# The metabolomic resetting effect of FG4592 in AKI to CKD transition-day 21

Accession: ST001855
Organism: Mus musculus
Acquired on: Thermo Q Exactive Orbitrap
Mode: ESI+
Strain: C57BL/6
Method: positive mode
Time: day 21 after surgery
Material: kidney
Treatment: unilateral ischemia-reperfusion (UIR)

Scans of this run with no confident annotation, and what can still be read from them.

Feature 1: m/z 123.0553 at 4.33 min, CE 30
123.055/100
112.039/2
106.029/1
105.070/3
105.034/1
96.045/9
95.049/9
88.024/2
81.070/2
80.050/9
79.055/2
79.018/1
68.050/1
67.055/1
Tentatively Nicotinamide, NC(=O)c1cccnc1 (C6H6N2O, [M+H]+).

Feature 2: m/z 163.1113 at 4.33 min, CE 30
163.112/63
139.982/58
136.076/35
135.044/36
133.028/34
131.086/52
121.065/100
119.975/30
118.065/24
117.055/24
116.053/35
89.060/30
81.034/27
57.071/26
Best ion formula, uncertain: C11H15O+. The spectrum may be mixed.

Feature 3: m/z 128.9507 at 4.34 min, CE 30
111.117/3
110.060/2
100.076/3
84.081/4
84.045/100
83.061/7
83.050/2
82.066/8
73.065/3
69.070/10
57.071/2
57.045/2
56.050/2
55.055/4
Best ion formula, uncertain: C2H3Cl2O2+. This spectrum alone may not be enough to confirm it. Some main peaks are unassigned, so the spectrum may be mixed. The spectrum may be mixed.

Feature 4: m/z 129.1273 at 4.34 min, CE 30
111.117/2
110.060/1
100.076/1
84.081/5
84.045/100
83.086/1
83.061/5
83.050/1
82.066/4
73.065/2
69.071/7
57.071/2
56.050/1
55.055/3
Best ion formula, uncertain: C8H17O+. Another ion of the same compound would help confirm this. Some main peaks are unassigned, so the spectrum may be mixed. The spectrum may be mixed.

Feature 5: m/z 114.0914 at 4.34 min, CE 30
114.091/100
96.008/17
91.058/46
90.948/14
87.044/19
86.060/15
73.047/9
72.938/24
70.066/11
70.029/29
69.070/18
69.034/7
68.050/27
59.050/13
Likely formula C6H11NO ([M+H]+, ion C6H12NO+). The spectrum may be mixed.

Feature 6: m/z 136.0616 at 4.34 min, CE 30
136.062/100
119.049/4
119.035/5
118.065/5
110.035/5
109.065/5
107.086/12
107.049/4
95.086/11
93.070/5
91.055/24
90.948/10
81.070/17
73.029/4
Best ion formula, uncertain: C5H6N5+. The spectrum may be mixed.

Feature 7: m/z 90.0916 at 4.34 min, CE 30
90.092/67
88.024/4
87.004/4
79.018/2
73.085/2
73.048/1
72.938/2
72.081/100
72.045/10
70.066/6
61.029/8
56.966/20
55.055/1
Mass differences fit H2O to 72.081. Low-mass fragments fit 72.081 C4H10N+. The spectrum may be mixed.

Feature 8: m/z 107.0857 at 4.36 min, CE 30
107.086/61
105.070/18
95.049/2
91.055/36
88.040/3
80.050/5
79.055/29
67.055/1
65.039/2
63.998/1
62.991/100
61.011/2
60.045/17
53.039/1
Composition C8H11+; not identified further. The spectrum may be mixed.

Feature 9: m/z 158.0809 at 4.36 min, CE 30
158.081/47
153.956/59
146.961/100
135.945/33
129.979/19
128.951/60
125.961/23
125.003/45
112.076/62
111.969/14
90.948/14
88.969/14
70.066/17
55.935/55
Composition C7H12NO3+; not identified further. This scan alone may not settle the call. Some main peaks are unassigned, so the spectrum may be mixed. The spectrum may be mixed.

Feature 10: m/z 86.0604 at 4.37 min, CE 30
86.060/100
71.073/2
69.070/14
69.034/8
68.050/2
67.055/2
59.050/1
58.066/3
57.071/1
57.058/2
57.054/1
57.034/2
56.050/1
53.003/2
Mass differences fit NH3 to 69.034. Low-mass fragments fit 69.034 C4H5O+, 68.050 C4H6N+. The spectrum may be mixed.

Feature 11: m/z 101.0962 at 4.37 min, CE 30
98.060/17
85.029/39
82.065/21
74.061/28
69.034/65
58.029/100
Unknown. The spectrum may be mixed.

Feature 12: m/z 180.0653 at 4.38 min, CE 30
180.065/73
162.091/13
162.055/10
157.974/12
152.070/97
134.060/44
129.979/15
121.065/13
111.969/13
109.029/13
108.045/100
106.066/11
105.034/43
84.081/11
Likely formula C9H9NO3 ([M+H]+, ion C9H10NO3+). (p = 0.75).
Assigned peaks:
  180.065: C9H10NO3+ (precursor)
  162.055: C9H8NO2+ (H2O lost)
  152.070: C8H10NO2+ (CO lost)
  134.060: C8H8NO+ (CH2O2 lost)
  121.065: C8H9O+ (CHNO2 lost)
  109.029: C6H5O2+ (C3H5NO lost)
  108.045: C6H6NO+ (C3H4O2 lost)
  106.066: C7H8N+ (C2H2O3 lost)
  105.034: C7H5O+ (C2H5NO2 lost)
Possible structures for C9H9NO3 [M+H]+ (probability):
  Hippuric acid, O=C(O)CNC(=O)c1ccccc1 0.10
  CC1C(=O)OCc2ccc(C=O)n21 0.10
  N-(3,4-dihydroxyphenyl)prop-2-enamide, C=CC(=O)Nc1ccc(O)c(O)c1 0.04
  something else 0.76

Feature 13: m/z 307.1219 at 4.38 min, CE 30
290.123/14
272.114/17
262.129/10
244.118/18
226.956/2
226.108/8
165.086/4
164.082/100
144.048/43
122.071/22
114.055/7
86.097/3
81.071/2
Likely formula C14H19N4O2S ([M]+, ion C14H19N4O2S+). (p = 0.83).
Assigned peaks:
  164.082: C8H10N3O+
  144.048: C6H10NOS+
  122.071: C6H8N3+
  114.055: C5H8NO2+
Possible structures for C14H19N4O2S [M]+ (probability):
  CC(=O)Nc1nc(C)ncc1C[n+]1csc(CCO)c1C (in silico) 0.19
  something else 0.81

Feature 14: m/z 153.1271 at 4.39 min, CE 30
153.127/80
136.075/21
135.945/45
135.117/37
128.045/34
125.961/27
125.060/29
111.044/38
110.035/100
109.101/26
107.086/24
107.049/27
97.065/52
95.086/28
Composition C10H17O+; not identified further. The spectrum may be mixed.

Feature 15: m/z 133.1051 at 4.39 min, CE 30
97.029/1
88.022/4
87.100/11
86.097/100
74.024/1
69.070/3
Tentatively Isoleucine, CCC(C)C(N)C(=O)O or a related isomer (C6H13NO2, [M+H]+). The selected precursor is its M+1 isotope peak. (p = 0.58) The spectrum may be mixed.

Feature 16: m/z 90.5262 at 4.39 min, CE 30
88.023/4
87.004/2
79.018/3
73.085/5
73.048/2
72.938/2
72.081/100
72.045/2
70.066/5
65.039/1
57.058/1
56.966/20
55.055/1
No confident match or formula. The spectrum may be mixed.

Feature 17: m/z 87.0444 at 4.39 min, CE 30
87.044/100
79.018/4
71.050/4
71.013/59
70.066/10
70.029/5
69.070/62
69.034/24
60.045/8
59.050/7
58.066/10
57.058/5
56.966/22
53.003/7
Mass differences fit H2O to 69.034, CO to 59.050. Low-mass fragments fit 71.050 C4H7O+, 71.013 C3H3O2+, 69.034 C4H5O+.

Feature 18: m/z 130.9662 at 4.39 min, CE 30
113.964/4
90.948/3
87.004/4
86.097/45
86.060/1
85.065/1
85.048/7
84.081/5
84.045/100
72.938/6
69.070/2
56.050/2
Unknown. The spectrum may be mixed.

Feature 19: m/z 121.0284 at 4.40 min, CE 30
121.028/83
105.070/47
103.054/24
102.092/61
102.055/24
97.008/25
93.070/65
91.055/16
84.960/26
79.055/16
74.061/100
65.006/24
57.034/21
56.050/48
Best ion formula, uncertain: C7H5O2+. This spectrum alone may not be enough to confirm it. The spectrum may be mixed.

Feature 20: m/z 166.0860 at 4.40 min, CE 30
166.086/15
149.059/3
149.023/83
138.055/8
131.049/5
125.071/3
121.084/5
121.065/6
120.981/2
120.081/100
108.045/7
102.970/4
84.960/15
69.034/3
[M+H]+ of C9H11NO2, probably Phenylalanine, NC(Cc1ccccc1)C(=O)O. (p = 0.85) The spectrum may be mixed.
Assigned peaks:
  166.086: C9H12NO2+ (precursor)
  138.055: C7H8NO2+ (C2H4 lost)
  131.049: C9H7O+ (H2O + NH3 lost)
  121.065: C8H9O+ (CH3NO lost)
  120.081: C8H10N+ phenylalanine immonium
  108.045: C6H6NO+ (C3H6O lost)
Possible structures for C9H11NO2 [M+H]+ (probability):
  Phenylalanine, NC(Cc1ccccc1)C(=O)O 0.85
  something else 0.15

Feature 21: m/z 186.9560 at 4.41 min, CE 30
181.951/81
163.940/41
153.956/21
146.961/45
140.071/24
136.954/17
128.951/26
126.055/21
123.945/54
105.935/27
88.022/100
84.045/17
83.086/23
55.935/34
Reads as iron adduct ion (FeC4H5NO4+). (p = 0.93)

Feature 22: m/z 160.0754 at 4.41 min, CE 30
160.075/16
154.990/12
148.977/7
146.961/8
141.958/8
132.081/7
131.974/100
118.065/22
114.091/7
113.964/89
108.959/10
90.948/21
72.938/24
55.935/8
Best ion formula, uncertain: C10H10NO+. This spectrum alone may not be enough to confirm it. Some main peaks are unassigned, so the spectrum may be mixed. The spectrum may be mixed.

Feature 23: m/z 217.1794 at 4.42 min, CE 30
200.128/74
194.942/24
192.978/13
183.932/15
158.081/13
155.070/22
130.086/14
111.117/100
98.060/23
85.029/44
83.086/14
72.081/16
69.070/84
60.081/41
Low-mass fragments fit 111.117 C8H15+, 83.086 C6H11+, 69.070 C5H9+.

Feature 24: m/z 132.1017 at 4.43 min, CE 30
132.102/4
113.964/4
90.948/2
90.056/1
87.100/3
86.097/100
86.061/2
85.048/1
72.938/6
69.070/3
Tentatively Isoleucine, CCC(C)C(N)C(=O)O or a related isomer (C6H13NO2, [M+H]+). Class: Carboxylic acids and derivatives. (p = 0.61).
Assigned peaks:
  132.102: C6H14NO2+ (precursor)
  86.097: C5H12N+ (CH2O2 lost)
Possible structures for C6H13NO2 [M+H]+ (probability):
  Isoleucine, CCC(C)C(N)C(=O)O 0.61
  Leucine, CC(C)CC(N)C(=O)O 0.06
  something else 0.33

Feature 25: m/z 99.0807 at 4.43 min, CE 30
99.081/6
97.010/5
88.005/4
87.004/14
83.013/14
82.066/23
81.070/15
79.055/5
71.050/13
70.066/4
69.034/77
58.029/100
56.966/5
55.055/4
Best ion formula, uncertain: C6H11O+. The spectrum may be mixed.

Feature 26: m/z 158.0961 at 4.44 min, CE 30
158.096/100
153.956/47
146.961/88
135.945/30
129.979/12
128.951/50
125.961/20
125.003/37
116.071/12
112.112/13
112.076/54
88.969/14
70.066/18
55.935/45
Low-mass fragments fit 70.066 C4H8N+. The spectrum may be mixed.

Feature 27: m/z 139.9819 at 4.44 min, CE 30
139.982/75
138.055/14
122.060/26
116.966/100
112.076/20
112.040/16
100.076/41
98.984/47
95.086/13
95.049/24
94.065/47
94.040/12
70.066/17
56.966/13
No confident match or formula. The spectrum may be mixed.

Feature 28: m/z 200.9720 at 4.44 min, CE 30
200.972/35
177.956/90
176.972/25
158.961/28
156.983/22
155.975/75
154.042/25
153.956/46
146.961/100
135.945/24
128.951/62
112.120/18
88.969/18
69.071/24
Reads as inorganic or metal-containing ion. (p = 0.80)

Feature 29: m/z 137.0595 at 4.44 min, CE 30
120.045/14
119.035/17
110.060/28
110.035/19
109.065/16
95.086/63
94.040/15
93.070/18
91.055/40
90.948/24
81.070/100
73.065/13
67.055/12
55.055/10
Likely formula C8H8O2 ([M+H]+, ion C8H9O2+). (p = 0.80) The spectrum may be mixed.
Assigned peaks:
  109.065: C7H9O+ (CO lost)
  93.070: C7H9+ (CO2 lost)
  91.055: C7H7+ (CH2O2 lost)
  81.070: C6H9+ (C2O2 lost)
  67.055: C5H7+ (C3H2O2 lost)
  55.055: C4H7+ (C4H2O2 lost)
Possible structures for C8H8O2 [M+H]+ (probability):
  Phenylacetic acid, O=C(O)Cc1ccccc1 0.36
  something else 0.64
